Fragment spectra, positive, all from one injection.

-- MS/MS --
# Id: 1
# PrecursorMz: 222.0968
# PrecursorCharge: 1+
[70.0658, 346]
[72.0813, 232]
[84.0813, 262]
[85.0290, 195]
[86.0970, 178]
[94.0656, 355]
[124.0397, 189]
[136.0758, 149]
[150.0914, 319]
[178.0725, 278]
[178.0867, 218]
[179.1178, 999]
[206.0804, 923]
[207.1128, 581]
Ion formula probably C8H16NO6+. This ion alone may not settle the call. RT 118 s.

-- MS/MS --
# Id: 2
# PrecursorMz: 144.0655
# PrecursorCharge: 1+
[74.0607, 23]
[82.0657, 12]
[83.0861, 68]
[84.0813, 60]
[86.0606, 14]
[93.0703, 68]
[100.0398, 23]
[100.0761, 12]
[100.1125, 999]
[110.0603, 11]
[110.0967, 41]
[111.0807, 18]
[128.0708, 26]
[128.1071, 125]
Composition C6H10NO3+; not identified further. A better scan would help confirm this. Some main peaks are unassigned, so the spectrum may be mixed. RT 121 s.

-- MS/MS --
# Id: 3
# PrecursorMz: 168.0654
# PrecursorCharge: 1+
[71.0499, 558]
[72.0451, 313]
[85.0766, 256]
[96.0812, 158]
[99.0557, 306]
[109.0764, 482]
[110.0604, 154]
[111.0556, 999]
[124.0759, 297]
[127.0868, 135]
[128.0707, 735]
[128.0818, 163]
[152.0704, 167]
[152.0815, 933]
Composition C8H10NO3+; not identified further. Some main peaks are unassigned, so the spectrum may be mixed. RT 113 s.

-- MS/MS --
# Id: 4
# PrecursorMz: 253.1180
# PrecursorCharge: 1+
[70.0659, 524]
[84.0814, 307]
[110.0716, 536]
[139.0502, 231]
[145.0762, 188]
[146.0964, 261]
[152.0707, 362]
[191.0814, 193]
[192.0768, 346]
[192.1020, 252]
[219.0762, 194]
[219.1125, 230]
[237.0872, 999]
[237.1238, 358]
Ion formula probably C12H17N2O4+. RT 115 s.
Fragment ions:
- 70.0659 C4H8N+ loss of C8H9NO4
- 84.0814 C5H10N+ loss of C7H7NO4
- 139.0502 C6H7N2O2+ loss of C6H10O2
- 145.0762 C9H9N2+ loss of C3H8O4
- 146.0964 C10H12N+ loss of C2H5NO4
- 152.0707 C8H10NO2+ loss of C4H7NO2
- 191.0814 C10H11N2O2+ loss of C2H6O2
- 192.1020 C11H14NO2+ loss of CH3NO2
- 219.0762 C11H11N2O3+ loss of CH6O
- 237.0872 C11H13N2O4+ loss of CH4

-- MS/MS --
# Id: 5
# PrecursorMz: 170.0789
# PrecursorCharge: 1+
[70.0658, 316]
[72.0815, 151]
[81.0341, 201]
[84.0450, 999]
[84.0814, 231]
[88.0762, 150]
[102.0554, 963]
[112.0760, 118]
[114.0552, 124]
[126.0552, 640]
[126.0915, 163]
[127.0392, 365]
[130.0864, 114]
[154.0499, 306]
Likely formula C6H13NO3 ([M+Na]+, ion C6H13NNaO3+). This ion alone may not settle the call. RT 107 s.
Fragment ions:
- 70.0658 C4H8N+ loss of C2H5NaO3
- 72.0815 C4H10N+ loss of C2H3NaO3
- 81.0341 C5H5O+ loss of CH8NNaO2
- 84.0450 C4H6NO+ loss of C2H7NaO2
- 84.0814 C5H10N+ loss of CH3NaO3
- 88.0762 C4H10NO+ loss of C2H3NaO2
- 102.0554 C4H8NO2+ loss of C2H5NaO
- 112.0760 C6H10NO+ loss of H3NaO2
- 114.0552 C5H8NO2+ loss of CH5NaO
- 130.0864 C6H12NO2+ loss of HNaO

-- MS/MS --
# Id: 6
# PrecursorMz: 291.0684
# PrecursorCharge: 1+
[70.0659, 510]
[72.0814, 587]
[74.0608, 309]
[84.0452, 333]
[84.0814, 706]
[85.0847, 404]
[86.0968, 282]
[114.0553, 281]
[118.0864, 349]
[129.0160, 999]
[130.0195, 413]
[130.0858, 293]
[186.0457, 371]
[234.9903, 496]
Precursor loses C6H10O5 to 129.0160. Small ions: 114.0553 C5H8NO2+, 86.0968 C5H12N+, 84.0814 C5H10N+, 74.0608 C3H8NO+, 72.0814 C4H10N+, 70.0659 C4H8N+. RT 116 s.

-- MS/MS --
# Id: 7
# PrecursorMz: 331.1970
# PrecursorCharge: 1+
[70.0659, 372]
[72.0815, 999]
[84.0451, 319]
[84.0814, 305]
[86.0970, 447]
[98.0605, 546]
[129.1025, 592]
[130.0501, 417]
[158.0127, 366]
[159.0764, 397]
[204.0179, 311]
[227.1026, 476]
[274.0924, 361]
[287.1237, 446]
Ion formula probably C14H27N4O5+. A better scan would help confirm this. RT 124 s.
Fragment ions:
- 70.0659 C4H8N+
- 72.0815 C4H10N+
- 84.0451 C4H6NO+
- 84.0814 C5H10N+
- 86.0970 C5H12N+
- 98.0605 C5H8NO+
- 129.1025 C6H13N2O+
- 130.0501 C5H8NO3+
- 159.0764 C6H11N2O3+ loss of C8H16N2O2
- 227.1026 C10H15N2O4+ loss of C4H12N2O

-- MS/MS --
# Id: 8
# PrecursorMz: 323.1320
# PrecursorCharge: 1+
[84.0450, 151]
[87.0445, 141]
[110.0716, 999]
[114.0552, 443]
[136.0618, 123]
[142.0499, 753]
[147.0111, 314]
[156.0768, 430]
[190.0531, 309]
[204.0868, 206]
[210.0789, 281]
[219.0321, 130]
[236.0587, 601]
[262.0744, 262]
Small ions: 156.0768 C6H10N3O2+, 142.0499 C6H8NO3+, 136.0618 C5H6N5+, 114.0552 C5H8NO2+, 110.0716 C5H8N3+, 87.0445 C4H7O2+, 84.0450 C4H6NO+. RT 121 s.

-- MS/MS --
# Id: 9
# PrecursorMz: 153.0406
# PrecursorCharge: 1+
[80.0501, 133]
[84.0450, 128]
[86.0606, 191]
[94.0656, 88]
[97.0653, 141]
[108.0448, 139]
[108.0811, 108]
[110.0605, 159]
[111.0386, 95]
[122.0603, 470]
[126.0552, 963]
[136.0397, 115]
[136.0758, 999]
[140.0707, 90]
Ion formula probably C5H5N4O2+. A better scan would help confirm this. Some main peaks are unassigned, so the spectrum may be mixed. RT 122 s.

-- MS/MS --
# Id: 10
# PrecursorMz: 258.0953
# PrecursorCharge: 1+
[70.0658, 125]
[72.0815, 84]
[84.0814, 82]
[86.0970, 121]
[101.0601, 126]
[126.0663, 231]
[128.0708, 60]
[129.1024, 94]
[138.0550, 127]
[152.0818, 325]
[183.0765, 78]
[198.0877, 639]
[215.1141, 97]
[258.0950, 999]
Ion formula probably C9H17NNaO6+. A better scan would help confirm this. RT 124 s.

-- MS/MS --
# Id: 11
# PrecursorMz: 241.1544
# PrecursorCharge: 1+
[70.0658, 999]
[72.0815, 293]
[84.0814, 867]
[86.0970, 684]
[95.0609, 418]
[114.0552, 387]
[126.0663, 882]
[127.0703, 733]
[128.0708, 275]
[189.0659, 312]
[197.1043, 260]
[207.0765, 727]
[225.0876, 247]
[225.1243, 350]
Ion formula probably C12H21N2O3+. A better scan would help confirm this. RT 106 s.
Fragment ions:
- 70.0658 C4H8N+ loss of C8H13NO3
- 72.0815 C4H10N+ loss of C8H11NO3
- 84.0814 C5H10N+ loss of C7H11NO3
- 86.0970 C5H12N+ loss of C7H9NO3
- 95.0609 C5H7N2+ loss of C7H14O3
- 114.0552 C5H8NO2+ loss of C7H13NO
- 197.1043 C10H15NO3+•
- 225.1243 C11H17N2O3+ loss of CH4

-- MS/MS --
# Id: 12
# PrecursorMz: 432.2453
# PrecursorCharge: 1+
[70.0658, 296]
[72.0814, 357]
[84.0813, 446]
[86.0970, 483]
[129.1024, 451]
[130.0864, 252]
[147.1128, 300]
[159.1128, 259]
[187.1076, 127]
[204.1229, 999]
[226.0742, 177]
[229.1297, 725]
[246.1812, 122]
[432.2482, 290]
Small ions: 159.1128 C7H15N2O2+, 147.1128 C6H15N2O2+, 130.0864 C6H12NO2+, 129.1024 C6H13N2O+, 86.0970 C5H12N+, 84.0813 C5H10N+, 72.0814 C4H10N+, 70.0658 C4H8N+. Tentative formulas, best first: C18H34N5O7+ (score 0.17, explains 100%). RT 105 s.

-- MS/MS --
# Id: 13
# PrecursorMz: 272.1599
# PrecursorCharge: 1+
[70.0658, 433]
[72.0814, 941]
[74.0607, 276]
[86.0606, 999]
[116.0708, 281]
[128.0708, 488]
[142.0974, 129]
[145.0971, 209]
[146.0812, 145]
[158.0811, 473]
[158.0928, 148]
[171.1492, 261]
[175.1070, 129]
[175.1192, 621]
Ion formula probably C12H22N3O4+. RT 120 s.
Fragment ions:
- 70.0658 C4H8N+
- 72.0814 C4H10N+
- 74.0607 C3H8NO+ loss of C9H14N2O3
- 86.0606 C4H8NO+ loss of C8H14N2O3
- 116.0708 C5H10NO2+ loss of C7H12N2O2
- 128.0708 C6H10NO2+ loss of C6H12N2O2
- 142.0974 C6H12N3O+ loss of C6H10O3
- 145.0971 C6H13N2O2+ loss of C6H9NO2
- 146.0812 C6H12NO3+ loss of C6H10N2O
- 158.0811 C7H12NO3+ loss of C5H10N2O
- 158.0928 C6H12N3O2+ loss of C6H10O2
- 171.1492 C9H19N2O+ loss of C3H3NO3
- 175.1070 C7H15N2O3+ loss of C5H7NO

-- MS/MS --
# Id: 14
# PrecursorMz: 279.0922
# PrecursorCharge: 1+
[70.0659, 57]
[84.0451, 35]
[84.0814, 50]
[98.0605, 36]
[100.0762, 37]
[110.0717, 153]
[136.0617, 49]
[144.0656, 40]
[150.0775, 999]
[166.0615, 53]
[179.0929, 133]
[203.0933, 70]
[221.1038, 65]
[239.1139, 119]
Small ions: 110.0717 C5H8N3+, 70.0659 C4H8N+. RT 122 s.

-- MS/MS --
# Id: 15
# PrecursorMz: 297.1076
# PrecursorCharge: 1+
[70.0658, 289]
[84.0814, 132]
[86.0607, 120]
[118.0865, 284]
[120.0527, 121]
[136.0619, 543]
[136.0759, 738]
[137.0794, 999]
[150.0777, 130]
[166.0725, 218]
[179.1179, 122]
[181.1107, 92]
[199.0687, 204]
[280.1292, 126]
Likely formula C13H16N2O6 ([M+H]+, ion C13H17N2O6+). RT 109 s.

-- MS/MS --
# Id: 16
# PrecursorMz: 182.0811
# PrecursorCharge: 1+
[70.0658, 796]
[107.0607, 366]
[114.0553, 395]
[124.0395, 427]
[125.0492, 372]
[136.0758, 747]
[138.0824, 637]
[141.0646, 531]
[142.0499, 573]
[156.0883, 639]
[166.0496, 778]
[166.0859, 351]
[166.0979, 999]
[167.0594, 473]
Composition C9H12NO3+; not identified further. RT 111 s.
Fragment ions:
- 70.0658 C4H8N+ loss of C5H4O3
- 114.0553 C5H8NO2+ loss of C4H4O
- 124.0395 C6H6NO2+ loss of C3H6O
- 136.0758 C8H10NO+ loss of CH2O2
- 142.0499 C6H8NO3+ loss of C3H4
- 166.0496 C8H8NO3+ loss of CH4

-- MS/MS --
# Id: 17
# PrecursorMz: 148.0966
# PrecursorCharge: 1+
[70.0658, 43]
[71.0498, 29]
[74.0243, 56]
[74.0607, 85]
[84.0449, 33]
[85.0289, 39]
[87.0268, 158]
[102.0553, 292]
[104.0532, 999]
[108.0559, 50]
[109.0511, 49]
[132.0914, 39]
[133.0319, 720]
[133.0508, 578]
Composition C6H14NO3+; not identified further. Some main peaks are unassigned, so the spectrum may be mixed. RT 105 s.

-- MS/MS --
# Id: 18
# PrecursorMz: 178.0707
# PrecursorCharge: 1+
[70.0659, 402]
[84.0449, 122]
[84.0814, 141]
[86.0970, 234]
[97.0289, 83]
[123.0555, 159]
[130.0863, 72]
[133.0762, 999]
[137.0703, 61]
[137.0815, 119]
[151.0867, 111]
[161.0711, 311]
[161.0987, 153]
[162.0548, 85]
Ion formula probably C6H12NO5+. Some main peaks are unassigned, so the spectrum may be mixed. RT 112 s.

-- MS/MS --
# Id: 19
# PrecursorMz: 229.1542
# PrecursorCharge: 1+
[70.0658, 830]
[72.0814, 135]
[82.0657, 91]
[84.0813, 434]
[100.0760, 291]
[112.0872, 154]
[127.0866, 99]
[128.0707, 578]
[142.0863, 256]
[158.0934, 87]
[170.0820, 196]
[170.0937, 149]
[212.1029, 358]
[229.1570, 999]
Precursor loses C3H9N to 170.0820. Small ions: 170.0820 C8H12NO3+, 142.0863 C7H12NO2+, 128.0707 C6H10NO2+, 127.0866 C6H11N2O+, 100.0760 C5H10NO+, 84.0813 C5H10N+, 82.0657 C5H8N+, 72.0814 C4H10N+, 70.0658 C4H8N+. Tentative formulas, best first: C11H21N2O3+ (score 0.41, explains 82%). RT 103 s.

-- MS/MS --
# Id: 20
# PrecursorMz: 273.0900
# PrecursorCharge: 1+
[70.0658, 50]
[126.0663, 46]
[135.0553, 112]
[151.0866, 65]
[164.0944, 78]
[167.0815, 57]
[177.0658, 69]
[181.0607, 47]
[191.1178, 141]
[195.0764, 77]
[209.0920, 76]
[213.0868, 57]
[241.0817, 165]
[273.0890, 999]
Small ions: 167.0815 C8H11N2O2+, 151.0866 C8H11N2O+, 70.0658 C4H8N+. RT 110 s.

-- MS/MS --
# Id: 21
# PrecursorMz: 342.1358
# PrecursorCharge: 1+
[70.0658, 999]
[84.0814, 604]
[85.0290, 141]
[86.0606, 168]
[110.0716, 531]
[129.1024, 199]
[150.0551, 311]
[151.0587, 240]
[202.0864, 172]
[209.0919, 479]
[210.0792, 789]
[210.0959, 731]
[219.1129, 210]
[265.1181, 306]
Small ions: 129.1024 C6H13N2O+, 110.0716 C5H8N3+, 86.0606 C4H8NO+, 85.0290 C4H5O2+, 84.0814 C5H10N+, 70.0658 C4H8N+. RT 103 s.

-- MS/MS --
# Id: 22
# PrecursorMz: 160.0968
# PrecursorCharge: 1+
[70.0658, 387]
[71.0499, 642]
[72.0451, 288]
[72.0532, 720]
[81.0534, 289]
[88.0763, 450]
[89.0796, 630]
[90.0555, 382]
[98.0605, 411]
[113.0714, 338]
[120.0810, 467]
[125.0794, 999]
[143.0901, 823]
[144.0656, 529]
Likely formula C7H13NO3 ([M+H]+, ion C7H14NO3+). Some main peaks are unassigned, so the spectrum may be mixed. RT 122 s.

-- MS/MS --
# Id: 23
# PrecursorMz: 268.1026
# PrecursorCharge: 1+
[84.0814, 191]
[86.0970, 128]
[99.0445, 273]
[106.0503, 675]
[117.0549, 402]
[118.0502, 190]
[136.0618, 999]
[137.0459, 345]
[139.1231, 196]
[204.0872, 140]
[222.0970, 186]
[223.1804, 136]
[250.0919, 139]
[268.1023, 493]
Ion formula probably C10H14N5O4+. RT 116 s.
Fragment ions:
- 84.0814 C5H10N+ loss of C5H4N4O4
- 99.0445 C5H7O2+ loss of C5H7N5O2
- 106.0503 C3H8NO3+ loss of C7H6N4O
- 117.0549 C5H9O3+ loss of C5H5N5O
- 118.0502 C4H8NO3+ loss of C6H6N4O
- 136.0618 C5H6N5+ loss of C5H8O4
- 137.0459 C5H5N4O+ loss of C5H9NO3
- 268.1023 C10H14N5O4+ precursor
Chance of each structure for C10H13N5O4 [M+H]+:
- Adenosine, Nc1ncnc2c1ncn2C1OC(CO)C(O)C1O 12%
- other 88%

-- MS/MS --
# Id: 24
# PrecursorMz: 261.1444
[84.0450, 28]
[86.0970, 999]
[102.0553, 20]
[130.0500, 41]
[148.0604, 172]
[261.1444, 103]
[M+H]+ of C11H20N2O5; probably Leu-Glu, CC(C)CC(N)C(=O)NC(CCC(=O)O)C(=O)O or a near isomer. Class: Carboxylic acids and derivatives. RT 112 s.
Fragment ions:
- 86.0970 C5H12N+ loss of C6H9NO5
- 130.0500 C5H8NO3+ loss of C6H13NO2
- 148.0604 C5H10NO4+ loss of C6H11NO
- 261.1444 C11H21N2O5+ precursor
Chance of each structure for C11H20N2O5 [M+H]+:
- Leu-Glu, CC(C)CC(N)C(=O)NC(CCC(=O)O)C(=O)O 74%
- other 26%

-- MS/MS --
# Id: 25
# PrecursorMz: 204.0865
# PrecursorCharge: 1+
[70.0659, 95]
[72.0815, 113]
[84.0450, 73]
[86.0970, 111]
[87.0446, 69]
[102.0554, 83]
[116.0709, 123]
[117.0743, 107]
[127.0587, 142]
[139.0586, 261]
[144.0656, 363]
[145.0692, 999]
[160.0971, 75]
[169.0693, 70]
Likely formula C8H13NO5 ([M+H]+, ion C8H14NO5+). Some main peaks are unassigned, so the spectrum may be mixed. RT 113 s.

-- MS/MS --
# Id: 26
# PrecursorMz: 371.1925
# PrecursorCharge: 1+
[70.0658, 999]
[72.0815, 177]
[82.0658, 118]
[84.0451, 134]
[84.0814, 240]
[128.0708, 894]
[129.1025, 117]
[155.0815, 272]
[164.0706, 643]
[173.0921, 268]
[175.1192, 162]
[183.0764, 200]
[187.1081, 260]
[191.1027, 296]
Likely formula C16H26N4O6 ([M+H]+, ion C16H27N4O6+). RT 116 s.
Fragment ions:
- 70.0658 C4H8N+
- 72.0815 C4H10N+
- 82.0658 C5H8N+
- 84.0451 C4H6NO+
- 84.0814 C5H10N+
- 128.0708 C6H10NO2+
- 129.1025 C6H13N2O+
- 155.0815 C7H11N2O2+
- 164.0706 C9H10NO2+
- 173.0921 C7H13N2O3+ loss of C9H14N2O3
- 175.1192 C6H15N4O2+ loss of C10H12O4
- 183.0764 C8H11N2O3+ loss of C8H16N2O3
- 187.1081 C8H15N2O3+ loss of C8H12N2O3
- 191.1027 C7H15N2O4+ loss of C9H12N2O2

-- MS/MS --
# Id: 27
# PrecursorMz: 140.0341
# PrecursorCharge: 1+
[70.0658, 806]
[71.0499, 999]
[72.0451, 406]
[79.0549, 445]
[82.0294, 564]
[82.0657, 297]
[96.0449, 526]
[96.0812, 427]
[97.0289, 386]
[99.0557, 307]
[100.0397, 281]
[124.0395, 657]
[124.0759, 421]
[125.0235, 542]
Ion formula probably C6H6NO3+. Some main peaks are unassigned, so the spectrum may be mixed. RT 109 s.

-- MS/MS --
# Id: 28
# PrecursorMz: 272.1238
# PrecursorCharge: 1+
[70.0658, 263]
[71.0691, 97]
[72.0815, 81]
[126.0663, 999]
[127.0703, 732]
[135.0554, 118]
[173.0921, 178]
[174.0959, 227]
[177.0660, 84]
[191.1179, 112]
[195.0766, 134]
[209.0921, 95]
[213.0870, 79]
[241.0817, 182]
Ion formula probably C11H18N3O5+. This ion alone may not settle the call. RT 115 s.
Fragment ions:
- 70.0658 C4H8N+
- 72.0815 C4H10N+
- 126.0663 C5H8N3O+ loss of C6H10O4
- 135.0554 C7H7N2O+ loss of C4H11NO4
- 173.0921 C7H13N2O3+ loss of C4H5NO2
- 177.0660 C9H9N2O2+ loss of C2H9NO3
- 195.0766 C9H11N2O3+ loss of C2H7NO2
- 209.0921 C10H13N2O3+ loss of CH5NO2
- 213.0870 C9H13N2O4+ loss of C2H5NO
- 241.0817 C10H13N2O5+ loss of CH5N

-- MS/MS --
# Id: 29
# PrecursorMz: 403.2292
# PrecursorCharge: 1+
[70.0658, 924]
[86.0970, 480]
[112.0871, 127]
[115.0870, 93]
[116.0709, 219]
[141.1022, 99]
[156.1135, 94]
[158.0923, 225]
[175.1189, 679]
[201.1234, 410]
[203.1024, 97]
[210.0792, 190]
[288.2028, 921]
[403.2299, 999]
[M+H]+ of C16H30N6O6; a weak lead is aspartylleucylarginine, CC(C)CC(NC(=O)C(N)CC(=O)O)C(=O)NC(CCCN=C(N)N)C(=O)O or something close to it. RT 119 s.
Fragment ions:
- 70.0658 C4H8N+
- 86.0970 C5H12N+
- 112.0871 C5H10N3+
- 115.0870 C5H11N2O+
- 116.0709 C5H10NO2+
- 141.1022 C7H13N2O+
- 156.1135 C7H14N3O+
- 158.0923 C6H12N3O2+
- 175.1189 C6H15N4O2+
- 201.1234 C9H17N2O3+
- 203.1024 C8H15N2O4+
- 210.0792 C13H10N2O+•
- 288.2028 C12H26N5O3+ loss of C4H5NO3
- 403.2299 C16H31N6O6+ precursor
Chance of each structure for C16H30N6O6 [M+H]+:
- aspartylleucylarginine, CC(C)CC(NC(=O)C(N)CC(=O)O)C(=O)NC(CCCN=C(N)N)C(=O)O 29%
- Asp-Ile-Arg, CCC(C)C(NC(=O)C(N)CC(=O)O)C(=O)NC(CCCN=C(N)N)C(=O)O 10%
- other 61%

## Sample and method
Source: Streptomyces clavuligerus
Instrument: Q Exactive
Genotype: nocE overexpression
Extract: methanol
Dataset: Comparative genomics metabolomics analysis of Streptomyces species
